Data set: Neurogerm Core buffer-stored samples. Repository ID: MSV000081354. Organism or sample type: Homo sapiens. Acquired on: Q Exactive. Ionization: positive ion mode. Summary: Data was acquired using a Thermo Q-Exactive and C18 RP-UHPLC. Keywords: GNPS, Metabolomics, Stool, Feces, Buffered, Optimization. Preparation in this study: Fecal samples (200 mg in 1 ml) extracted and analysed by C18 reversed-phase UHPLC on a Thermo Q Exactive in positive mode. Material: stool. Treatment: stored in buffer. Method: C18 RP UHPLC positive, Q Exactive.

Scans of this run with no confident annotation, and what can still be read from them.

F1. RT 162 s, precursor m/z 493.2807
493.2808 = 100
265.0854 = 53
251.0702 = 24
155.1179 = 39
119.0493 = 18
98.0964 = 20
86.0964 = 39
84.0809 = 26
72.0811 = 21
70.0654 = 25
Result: Ion formula probably C28H37N4O4+.
Peaks: m/z 493.2808 C28H37N4O4+ precursor; m/z 265.0854 C17H13O3+; m/z 251.0702 C16H11O3+; m/z 155.1179 C8H15N2O+; m/z 119.0493 C8H7O+; m/z 98.0964 C6H12N+; m/z 86.0964 C5H12N+; m/z 84.0809 C5H10N+; m/z 72.0811 C4H10N+; m/z 70.0654 C4H8N+
Ranked candidates for C28H36N4O4 [M+H]+: O=C1C2c3cc(ccc3OC2c2ccc(O)cc2)C2CC(O)=NCCCN1CCCCNCCCN2 21%; none of these 79%

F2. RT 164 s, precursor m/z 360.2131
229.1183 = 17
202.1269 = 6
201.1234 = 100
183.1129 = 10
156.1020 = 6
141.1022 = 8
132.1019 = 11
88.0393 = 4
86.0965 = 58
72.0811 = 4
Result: Tentatively Asp-Leu-Ile, CCC(C)C(NC(=O)C(CC(C)C)NC(=O)C(N)CC(=O)O)C(=O)O or a related isomer (C16H29N3O6, [M+H]+).
Peaks: m/z 229.1183 C10H17N2O4+; m/z 201.1234 C9H17N2O3+; m/z 183.1129 C9H15N2O2+; m/z 156.1020 C8H14NO2+; m/z 141.1022 C7H13N2O+; m/z 132.1019 C6H14NO2+; m/z 86.0965 C5H12N+
Ranked candidates for C16H29N3O6 [M+H]+: Asp-Ile-Ile, CCC(C)C(NC(=O)C(NC(=O)C(N)CC(=O)O)C(C)CC)C(=O)O 11%; Asp-Leu-Ile, CCC(C)C(NC(=O)C(CC(C)C)NC(=O)C(N)CC(=O)O)C(=O)O 8%; Asp-Leu-Leu, CC(C)CC(NC(=O)C(CC(C)C)NC(=O)C(N)CC(=O)O)C(=O)O 7%; Asp-Ile-Leu, CCC(C)C(NC(=O)C(N)CC(=O)O)C(=O)NC(CC(C)C)C(=O)O 7%; none of these 67%

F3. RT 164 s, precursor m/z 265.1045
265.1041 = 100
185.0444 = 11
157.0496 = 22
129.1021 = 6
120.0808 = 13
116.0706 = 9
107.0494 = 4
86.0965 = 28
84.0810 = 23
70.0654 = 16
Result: Low-mass fragments fit 157.0496 C7H9O4+, 129.1021 C6H13N2O+, 120.0808 C8H10N+, 116.0706 C5H10NO2+, 107.0494 C7H7O+, 86.0965 C5H12N+, 84.0810 C5H10N+, 70.0654 C4H8N+.
